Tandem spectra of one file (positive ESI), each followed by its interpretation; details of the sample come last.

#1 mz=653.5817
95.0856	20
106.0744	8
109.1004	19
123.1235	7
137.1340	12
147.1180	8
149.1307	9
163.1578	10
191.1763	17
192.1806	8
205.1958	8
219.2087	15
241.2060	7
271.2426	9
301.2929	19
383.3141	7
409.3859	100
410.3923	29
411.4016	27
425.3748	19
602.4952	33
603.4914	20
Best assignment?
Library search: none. Formula: undetermined. Small ions: 137.1340 C10H17+. Eluted at 1142 s.

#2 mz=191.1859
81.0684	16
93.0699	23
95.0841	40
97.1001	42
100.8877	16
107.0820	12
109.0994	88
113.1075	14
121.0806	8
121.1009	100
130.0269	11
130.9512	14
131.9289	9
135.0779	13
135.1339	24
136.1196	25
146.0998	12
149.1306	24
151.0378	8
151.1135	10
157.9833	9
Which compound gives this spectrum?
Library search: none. Formula: undetermined. Eluted at 1139 s.

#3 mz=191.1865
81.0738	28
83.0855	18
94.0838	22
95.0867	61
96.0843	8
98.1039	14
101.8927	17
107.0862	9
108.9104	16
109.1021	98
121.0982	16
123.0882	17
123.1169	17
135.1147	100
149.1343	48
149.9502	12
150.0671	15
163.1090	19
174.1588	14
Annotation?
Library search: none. Formula: undetermined. Losses from the precursor: NH3 to 174.1588. Small ions: 174.1588 C8H20N3O+. Eluted at 1141 s.

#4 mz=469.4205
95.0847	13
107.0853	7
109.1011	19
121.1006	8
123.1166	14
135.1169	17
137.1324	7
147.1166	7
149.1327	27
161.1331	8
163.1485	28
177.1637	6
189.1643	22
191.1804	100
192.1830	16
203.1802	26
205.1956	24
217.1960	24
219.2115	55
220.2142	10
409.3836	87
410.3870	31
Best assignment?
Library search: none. Formula: undetermined. Small ions: 163.1485 C12H19+, 149.1327 C11H17+. Eluted at 1137 s.

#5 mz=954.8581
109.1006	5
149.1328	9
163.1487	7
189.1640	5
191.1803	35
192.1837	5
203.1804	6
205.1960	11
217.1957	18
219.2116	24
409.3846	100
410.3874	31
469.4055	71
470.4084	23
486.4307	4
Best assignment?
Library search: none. Formula: undetermined. Small ions: 163.1487 C12H19+, 149.1328 C11H17+. Eluted at 1138 s.

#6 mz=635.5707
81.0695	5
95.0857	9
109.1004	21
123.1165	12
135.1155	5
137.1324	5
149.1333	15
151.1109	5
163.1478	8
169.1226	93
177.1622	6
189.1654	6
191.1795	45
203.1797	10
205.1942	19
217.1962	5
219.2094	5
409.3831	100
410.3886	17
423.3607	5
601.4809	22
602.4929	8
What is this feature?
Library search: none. Ranked ion formulas (unconfirmed): C44H75O2+, score 0.20. Small ions: 149.1333 C11H17+. Eluted at 1138 s.

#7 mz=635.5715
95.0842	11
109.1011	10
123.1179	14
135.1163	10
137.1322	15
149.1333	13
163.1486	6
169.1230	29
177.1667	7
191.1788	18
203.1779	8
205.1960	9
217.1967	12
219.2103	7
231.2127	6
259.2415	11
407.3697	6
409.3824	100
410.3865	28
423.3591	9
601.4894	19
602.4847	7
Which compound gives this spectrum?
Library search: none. Ranked ion formulas (unconfirmed): C44H75O2+, score 0.32. Small ions: 163.1486 C12H19+, 149.1333 C11H17+, 123.1179 C9H15+. Eluted at 1140 s.

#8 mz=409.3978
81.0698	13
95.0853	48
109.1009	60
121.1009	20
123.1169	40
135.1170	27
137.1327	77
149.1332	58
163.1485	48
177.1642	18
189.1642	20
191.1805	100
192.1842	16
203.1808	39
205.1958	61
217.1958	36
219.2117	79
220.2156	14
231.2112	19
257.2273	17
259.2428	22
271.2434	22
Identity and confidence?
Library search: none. Formula: undetermined. Small ions: 163.1485 C12H19+, 149.1332 C11H17+. Eluted at 1141 s.

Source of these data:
Source given for the study: eudicotyledons
Acquired on: Maxis II q-TOF
Preparation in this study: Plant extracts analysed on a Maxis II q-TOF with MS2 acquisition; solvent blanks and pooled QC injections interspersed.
Dataset: Various plant parts
